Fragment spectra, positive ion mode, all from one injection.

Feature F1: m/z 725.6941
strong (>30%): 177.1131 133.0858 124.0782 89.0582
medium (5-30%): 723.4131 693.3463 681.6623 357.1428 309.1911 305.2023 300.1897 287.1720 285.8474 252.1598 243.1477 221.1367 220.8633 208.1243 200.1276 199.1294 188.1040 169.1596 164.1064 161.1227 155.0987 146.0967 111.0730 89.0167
Low-mass fragments fit 146.0967 C10H12N+. No formula scored well. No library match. RT = 4.2 min

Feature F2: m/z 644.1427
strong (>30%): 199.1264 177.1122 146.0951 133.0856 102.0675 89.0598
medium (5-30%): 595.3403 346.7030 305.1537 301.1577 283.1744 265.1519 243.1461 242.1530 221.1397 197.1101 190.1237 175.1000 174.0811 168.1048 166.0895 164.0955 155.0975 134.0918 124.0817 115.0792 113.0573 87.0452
Ion formula probably C26H30NO18+. This scan alone may not settle the call. RT = 4.2 min.
Peaks: m/z 305.1537 C21H21O2+; m/z 301.1577 C22H21O+; m/z 242.1530 C16H20NO+; m/z 221.1397 C13H19NO2+•; m/z 89.0598 C4H9O2+

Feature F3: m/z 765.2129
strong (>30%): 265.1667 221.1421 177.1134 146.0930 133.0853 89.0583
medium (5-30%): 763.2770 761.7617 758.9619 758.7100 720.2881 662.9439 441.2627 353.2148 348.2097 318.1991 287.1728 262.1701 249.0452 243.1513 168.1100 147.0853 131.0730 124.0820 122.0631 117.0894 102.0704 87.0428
Low-mass fragments fit 87.0428 C4H7O2+. No formula scored well. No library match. RT = 4.3 min

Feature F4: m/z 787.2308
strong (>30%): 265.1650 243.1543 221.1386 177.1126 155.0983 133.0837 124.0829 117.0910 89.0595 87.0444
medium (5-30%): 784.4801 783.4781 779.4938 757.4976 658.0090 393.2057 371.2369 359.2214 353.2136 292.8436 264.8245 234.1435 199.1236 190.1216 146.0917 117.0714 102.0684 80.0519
Low-mass fragments fit 146.0917 C5H12N3O2+, 89.0595 C4H9O2+, 87.0444 C4H7O2+. Often a marker: 89.0595 (polyethylene glycol unit); isomers are possible. No formula scored well. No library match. RT = 4.3 min

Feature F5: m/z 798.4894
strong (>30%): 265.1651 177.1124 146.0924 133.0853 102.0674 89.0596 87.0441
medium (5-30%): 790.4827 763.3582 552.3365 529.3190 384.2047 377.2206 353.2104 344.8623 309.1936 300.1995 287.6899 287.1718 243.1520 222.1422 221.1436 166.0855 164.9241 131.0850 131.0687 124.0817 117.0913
Low-mass fragments fit 131.0850 C10H11+, 117.0913 C6H13O2+, 89.0596 C4H9O2+, 87.0441 C4H7O2+. Often a marker: 89.0596 (polyethylene glycol unit); isomers are possible. No formula scored well. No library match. RT = 4.3 min

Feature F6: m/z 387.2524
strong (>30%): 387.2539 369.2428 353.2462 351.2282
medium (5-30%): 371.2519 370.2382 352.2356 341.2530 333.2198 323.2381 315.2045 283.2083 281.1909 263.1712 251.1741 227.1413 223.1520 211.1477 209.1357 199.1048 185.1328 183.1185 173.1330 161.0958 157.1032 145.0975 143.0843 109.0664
C24H35O4+; most likely C24H34O4 as [M+H]+. No structure assigned. Likely class: Steroids and steroid derivatives. RT = 4.3 min.
Peaks: m/z 387.2539 precursor; m/z 369.2428 C24H33O3+; m/z 333.2198 C24H29O+; m/z 323.2381 C23H31O+; m/z 281.1909 C20H25O+; m/z 227.1413 C16H19O+; m/z 211.1477 C16H19+; m/z 185.1328 C14H17+; m/z 173.1330 C13H17+; m/z 161.0958 C11H13O+; m/z 143.0843 C11H11+

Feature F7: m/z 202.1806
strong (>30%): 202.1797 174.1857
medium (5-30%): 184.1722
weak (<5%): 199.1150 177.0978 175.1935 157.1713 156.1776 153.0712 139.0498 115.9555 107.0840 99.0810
C11H24NO2+; most likely C11H23NO2 as [M+H]+. No structure assigned. This scan alone may not settle the call. RT = 4.3 min.
Peaks: m/z 202.1797 precursor; m/z 174.1857 C10H24NO+; m/z 99.0810 C6H11O+

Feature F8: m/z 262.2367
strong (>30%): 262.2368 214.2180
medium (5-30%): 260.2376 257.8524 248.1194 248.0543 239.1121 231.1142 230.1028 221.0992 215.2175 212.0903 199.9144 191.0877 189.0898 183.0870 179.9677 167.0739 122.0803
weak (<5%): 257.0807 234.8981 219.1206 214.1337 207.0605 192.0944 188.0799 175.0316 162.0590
Ion formula probably C14H32NO3+. This scan alone may not settle the call. RT = 4.2 min

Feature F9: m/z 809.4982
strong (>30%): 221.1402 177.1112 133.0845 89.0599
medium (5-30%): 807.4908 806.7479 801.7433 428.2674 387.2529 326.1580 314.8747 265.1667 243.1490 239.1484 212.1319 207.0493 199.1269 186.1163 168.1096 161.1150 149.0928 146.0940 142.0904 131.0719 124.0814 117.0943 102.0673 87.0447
Low-mass fragments fit 89.0599 C4H9O2+, 87.0447 C4H7O2+. Often a marker: 89.0599 (polyethylene glycol unit); isomers are possible. No formula scored well. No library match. RT = 4.3 min

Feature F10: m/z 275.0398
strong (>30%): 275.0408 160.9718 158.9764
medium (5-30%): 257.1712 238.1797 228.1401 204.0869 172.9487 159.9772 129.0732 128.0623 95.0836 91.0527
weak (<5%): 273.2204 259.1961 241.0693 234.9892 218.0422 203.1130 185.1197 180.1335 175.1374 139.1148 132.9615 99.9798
Ion formula probably C16H13Cl2+. This scan alone may not settle the call. RT = 4.3 min.
Peaks: m/z 275.0408 precursor; m/z 158.9764 C7H5Cl2+

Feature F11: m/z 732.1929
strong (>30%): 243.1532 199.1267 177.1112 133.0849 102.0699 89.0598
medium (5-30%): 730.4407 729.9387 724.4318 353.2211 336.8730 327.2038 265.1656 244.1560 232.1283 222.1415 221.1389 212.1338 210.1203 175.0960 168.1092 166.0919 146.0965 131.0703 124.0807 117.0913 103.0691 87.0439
Low-mass fragments fit 146.0965 C10H12N+, 131.0703 C6H11O3+, 117.0913 C6H13O2+, 89.0598 C4H9O2+, 87.0439 C4H7O2+. Often a marker: 89.0598 (polyethylene glycol unit); isomers are possible. No formula scored well. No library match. RT = 4.2 min

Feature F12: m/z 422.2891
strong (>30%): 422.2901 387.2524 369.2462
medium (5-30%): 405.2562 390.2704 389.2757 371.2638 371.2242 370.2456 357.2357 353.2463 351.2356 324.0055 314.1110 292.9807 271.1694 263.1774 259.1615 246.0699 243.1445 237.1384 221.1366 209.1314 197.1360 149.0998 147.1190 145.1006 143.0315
Ion formula probably C24H40NO5+. Some main peaks are unassigned, so the spectrum may be mixed. RT = 4.3 min

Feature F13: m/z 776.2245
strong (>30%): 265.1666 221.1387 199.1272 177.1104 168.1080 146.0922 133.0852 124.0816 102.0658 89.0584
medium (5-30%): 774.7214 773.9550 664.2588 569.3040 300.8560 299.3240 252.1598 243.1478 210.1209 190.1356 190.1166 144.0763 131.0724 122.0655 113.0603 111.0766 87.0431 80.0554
Low-mass fragments fit 113.0603 C6H9O2+, 87.0431 C4H7O2+. No formula scored well. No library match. RT = 4.3 min

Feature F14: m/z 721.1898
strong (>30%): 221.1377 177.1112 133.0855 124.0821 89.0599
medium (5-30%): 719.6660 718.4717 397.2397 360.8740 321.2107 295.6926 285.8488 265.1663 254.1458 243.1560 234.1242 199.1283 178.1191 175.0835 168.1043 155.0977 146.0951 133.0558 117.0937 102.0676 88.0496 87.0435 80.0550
Low-mass fragments fit 89.0599 C4H9O2+, 87.0435 C4H7O2+. Often a marker: 89.0599 (polyethylene glycol unit); isomers are possible. No formula scored well. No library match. RT = 4.2 min

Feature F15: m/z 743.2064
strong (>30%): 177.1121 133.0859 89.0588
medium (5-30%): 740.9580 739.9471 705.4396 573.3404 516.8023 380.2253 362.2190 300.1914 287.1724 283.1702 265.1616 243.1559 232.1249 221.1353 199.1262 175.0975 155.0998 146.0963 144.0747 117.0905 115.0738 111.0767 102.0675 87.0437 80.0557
Low-mass fragments fit 146.0963 C10H12N+, 89.0588 C4H9O2+, 87.0437 C4H7O2+. Often a marker: 89.0588 (polyethylene glycol unit); isomers are possible. No formula scored well. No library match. RT = 4.2 min

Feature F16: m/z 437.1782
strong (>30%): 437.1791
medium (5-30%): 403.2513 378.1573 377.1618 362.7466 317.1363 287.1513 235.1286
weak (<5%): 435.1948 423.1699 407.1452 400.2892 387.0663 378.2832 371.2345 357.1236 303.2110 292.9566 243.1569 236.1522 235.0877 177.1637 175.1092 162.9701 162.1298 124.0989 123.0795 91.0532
Ion formula probably C20H30NaO9+. RT = 4.2 min

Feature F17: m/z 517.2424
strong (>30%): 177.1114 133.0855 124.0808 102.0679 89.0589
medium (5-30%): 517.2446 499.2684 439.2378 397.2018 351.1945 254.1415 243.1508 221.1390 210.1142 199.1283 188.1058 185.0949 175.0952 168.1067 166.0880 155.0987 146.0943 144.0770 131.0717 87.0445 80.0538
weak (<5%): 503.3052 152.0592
Ion formula probably C28H37O9+. This scan alone may not settle the call. RT = 4.3 min.
Peaks: m/z 517.2446 precursor; m/z 397.2018 C24H29O5+; m/z 351.1945 C23H27O3+; m/z 221.1390 C10H21O5+; m/z 185.0949 C13H13O+; m/z 175.0952 C8H15O4+; m/z 89.0589 C4H9O2+; m/z 87.0445 C4H7O2+

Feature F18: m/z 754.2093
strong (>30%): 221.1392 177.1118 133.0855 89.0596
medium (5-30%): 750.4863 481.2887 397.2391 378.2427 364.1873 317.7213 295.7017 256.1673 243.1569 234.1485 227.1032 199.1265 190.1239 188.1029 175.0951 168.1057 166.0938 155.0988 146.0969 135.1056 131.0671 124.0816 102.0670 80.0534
Low-mass fragments fit 146.0969 C10H12N+, 89.0596 C4H9O2+. Often a marker: 89.0596 (polyethylene glycol unit); isomers are possible. No formula scored well. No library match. RT = 4.3 min

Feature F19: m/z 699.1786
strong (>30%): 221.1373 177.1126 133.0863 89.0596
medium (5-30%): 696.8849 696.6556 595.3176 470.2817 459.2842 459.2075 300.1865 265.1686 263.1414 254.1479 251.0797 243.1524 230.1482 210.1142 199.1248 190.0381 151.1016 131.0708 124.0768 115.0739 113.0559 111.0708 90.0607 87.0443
Low-mass fragments fit 131.0708 C6H11O3+, 89.0596 C4H9O2+, 87.0443 C4H7O2+. Often a marker: 89.0596 (polyethylene glycol unit); isomers are possible. No formula scored well. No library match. RT = 4.2 min

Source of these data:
Organism or sample type: Homo sapiens
Instrument: maXis
Study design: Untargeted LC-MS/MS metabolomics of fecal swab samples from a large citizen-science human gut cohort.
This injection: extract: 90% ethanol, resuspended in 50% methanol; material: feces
Title: AmericanGut3K dataset
